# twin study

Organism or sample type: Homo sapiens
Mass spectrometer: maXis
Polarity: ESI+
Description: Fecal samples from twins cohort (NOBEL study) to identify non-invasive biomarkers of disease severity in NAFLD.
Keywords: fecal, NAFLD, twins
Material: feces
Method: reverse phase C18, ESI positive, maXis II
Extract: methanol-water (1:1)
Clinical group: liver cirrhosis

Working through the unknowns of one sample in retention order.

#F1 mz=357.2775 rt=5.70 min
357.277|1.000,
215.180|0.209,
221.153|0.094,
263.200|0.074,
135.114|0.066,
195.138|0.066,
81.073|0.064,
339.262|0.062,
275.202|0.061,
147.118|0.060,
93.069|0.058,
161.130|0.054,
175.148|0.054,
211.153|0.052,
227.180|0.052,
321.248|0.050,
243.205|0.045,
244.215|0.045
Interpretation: A weak lead: FA 24:6, C24H36O2, [M+H]+.

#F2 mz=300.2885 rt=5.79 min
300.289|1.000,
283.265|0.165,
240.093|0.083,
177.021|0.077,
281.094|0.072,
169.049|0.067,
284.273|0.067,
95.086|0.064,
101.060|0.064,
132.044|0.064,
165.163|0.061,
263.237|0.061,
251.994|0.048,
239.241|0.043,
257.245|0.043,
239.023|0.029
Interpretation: Ion formula C18H38NO2+; adduct and structure open.

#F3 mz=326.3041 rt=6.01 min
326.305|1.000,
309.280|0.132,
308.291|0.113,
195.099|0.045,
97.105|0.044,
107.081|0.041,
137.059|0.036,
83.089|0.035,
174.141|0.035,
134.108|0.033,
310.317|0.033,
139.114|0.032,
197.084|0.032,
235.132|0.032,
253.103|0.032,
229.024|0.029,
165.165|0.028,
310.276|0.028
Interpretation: Ion formula C20H40NO2+; adduct and structure open.

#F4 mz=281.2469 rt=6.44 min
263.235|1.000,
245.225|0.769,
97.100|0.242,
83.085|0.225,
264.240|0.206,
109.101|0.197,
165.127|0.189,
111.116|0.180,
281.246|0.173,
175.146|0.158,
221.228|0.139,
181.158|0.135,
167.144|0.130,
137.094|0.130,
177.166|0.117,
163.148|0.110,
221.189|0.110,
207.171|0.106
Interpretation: Ion formula C18H33O2+; adduct and structure open. A better scan would help confirm this.

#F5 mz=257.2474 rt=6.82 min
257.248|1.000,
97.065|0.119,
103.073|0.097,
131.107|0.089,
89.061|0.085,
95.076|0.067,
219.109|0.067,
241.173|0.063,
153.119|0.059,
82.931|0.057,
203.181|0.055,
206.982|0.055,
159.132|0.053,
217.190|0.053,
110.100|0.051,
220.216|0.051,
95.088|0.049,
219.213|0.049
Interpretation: Ion formula C16H33O2+; adduct and structure open.

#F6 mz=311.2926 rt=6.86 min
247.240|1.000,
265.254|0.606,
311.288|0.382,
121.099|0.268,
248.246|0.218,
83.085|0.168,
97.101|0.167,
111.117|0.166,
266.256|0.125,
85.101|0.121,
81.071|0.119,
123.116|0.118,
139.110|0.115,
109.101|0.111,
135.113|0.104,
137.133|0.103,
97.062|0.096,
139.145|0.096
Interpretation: Ion formula C20H39O2+; adduct and structure open. A better scan would help confirm this.

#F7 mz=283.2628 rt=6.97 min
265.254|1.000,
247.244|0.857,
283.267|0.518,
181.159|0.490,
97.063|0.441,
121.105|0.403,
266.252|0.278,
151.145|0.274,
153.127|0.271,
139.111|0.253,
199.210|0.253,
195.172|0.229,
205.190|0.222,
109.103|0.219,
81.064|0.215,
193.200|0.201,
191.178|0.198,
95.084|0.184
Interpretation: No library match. No confident formula.

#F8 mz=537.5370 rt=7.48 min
282.280|1.000 "C18H36NO+",
299.305|0.931 "C18H39N2O+",
537.535|0.766 "precursor",
281.295|0.314 "C18H37N2+",
283.282|0.249,
300.309|0.201,
95.082|0.039,
284.287|0.037,
96.926|0.029,
281.258|0.029,
242.846|0.026,
301.312|0.026,
535.357|0.025,
466.795|0.023,
259.162|0.022,
497.323|0.022,
534.291|0.022,
255.123|0.021
Interpretation: Tentatively N-[2-(hexadecanoylamino)ethyl]hexadecanamide, CCCCCCCCCCCCCCCC(=O)NCCNC(=O)CCCCCCCCCCCCCCC or a related isomer (C34H68N2O2, [M+H]+). Likely class: Fatty Acyls. A better scan would help confirm this. Confidence 0.63.
Structure candidates for C34H68N2O2 [M+H]+, most likely first: N-[2-(hexadecanoylamino)ethyl]hexadecanamide, CCCCCCCCCCCCCCCC(=O)NCCNC(=O)CCCCCCCCCCCCCCC 0.63 | other 0.37

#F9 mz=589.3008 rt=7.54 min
301.154|1.000 "C17H21N2O3+",
302.158|0.215,
288.147|0.144 "C16H20N2O3+•",
273.161|0.056 "C16H21N2O2+",
242.141|0.049,
589.297|0.044 "precursor",
199.122|0.027,
299.140|0.024,
213.141|0.021
Interpretation: Tentatively CCC1=C(C)C(=O)NC1=Cc1[nH]c(Cc2[nH]c(CC3=NC(=O)C(C)=C3CC)c(CCC(=O)O)c2C)c(C)c1CCC(=O)O or a related isomer (C33H40N4O6, [M+H]+). Likely class: Tetrapyrroles and derivatives. Confidence 0.50.
Structure candidates for C33H40N4O6 [M+H]+, most likely first: CCC1=C(C)C(=Cc2[nH]c(Cc3[nH]c(C=C4NC(=O)C(CC)=C4C)c(C)c3CCC(=O)O)c(CCC(=O)O)c2C)NC1=O 0.25 | CCC1=C(C)C(=Cc2[nH]c(Cc3[nH]c(C=C4NC(=O)C(C)=C4CC)c(C)c3CCC(=O)O)c(CCC(=O)O)c2C)NC1=O 0.20 | CCC1=C(C)C(=O)N=C1Cc1[nH]c(Cc2[nH]c(CC3=NC(=O)C(C)=C3CC)c(C)c2CCC(=O)O)c(CCC(=O)O)c1C 0.06 | CCC1=C(C)C(=O)NC1=Cc1[nH]c(Cc2[nH]c(CC3=NC(=O)C(C)=C3CC)c(CCC(=O)O)c2C)c(C)c1CCC(=O)O 0.04 | other 0.45

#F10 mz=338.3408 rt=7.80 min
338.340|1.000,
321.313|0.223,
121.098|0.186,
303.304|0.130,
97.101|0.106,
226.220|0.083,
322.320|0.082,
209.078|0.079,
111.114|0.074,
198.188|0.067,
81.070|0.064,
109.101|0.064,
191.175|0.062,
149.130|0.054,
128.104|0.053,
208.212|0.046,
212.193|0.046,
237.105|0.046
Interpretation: Likely formula C22H43NO ([M+H]+, ion C22H44NO+).

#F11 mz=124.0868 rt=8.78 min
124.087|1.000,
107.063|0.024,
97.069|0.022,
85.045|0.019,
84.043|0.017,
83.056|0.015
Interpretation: Likely formula C6H9N3 ([M+H]+, ion C6H10N3+).

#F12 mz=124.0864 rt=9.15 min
124.086|1.000 "precursor",
83.060|0.048 "C4H7N2+",
82.064|0.019,
108.042|0.019
Interpretation: Ion formula C6H10N3+; adduct and structure open. A better scan would help confirm this. Confidence 0.98.

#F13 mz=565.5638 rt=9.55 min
565.565|1.000 "precursor",
282.278|0.483 "C18H36NO+",
310.310|0.446 "C20H40NO+",
327.336|0.360 "C20H43N2O+",
299.304|0.317 "C18H39N2O+",
309.325|0.188 "C20H41N2+",
281.294|0.167 "C18H37N2+",
283.281|0.097,
311.314|0.090,
300.307|0.054,
328.335|0.044,
547.555|0.029 "C36H71N2O+",
301.313|0.010
Interpretation: [M+H]+ of C36H72N2O2; probably N-[2-(hexadecanoylamino)ethyl]octadecanamide, CCCCCCCCCCCCCCCCCC(=O)NCCNC(=O)CCCCCCCCCCCCCCC or a near isomer. Likely class: Fatty Acyls. Confidence 0.73.
Structure candidates for C36H72N2O2 [M+H]+, most likely first: N-[2-(hexadecanoylamino)ethyl]octadecanamide, CCCCCCCCCCCCCCCCCC(=O)NCCNC(=O)CCCCCCCCCCCCCCC 0.73 | other 0.27

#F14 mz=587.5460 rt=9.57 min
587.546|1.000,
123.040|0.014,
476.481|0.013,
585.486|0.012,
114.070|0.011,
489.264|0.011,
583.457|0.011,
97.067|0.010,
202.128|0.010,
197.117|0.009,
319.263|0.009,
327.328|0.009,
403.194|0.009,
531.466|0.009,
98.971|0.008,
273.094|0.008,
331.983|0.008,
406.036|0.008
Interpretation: Ion formula probably C36H72N2NaO2+. Another ion of the same compound would help confirm this.

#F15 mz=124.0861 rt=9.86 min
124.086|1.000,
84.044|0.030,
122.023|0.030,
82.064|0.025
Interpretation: Ion formula probably C6H10N3+. A better scan would help confirm this.
